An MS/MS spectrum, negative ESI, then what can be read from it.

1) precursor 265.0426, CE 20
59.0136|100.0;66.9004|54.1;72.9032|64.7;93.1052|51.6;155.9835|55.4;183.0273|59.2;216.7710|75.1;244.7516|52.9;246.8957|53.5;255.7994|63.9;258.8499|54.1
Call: Likely inorganic or metal-containing ion. Retention 270 s.

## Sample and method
Mass spectrometer: Thermo Scientific Orbitrap Fusion
Run type: blank
Dataset: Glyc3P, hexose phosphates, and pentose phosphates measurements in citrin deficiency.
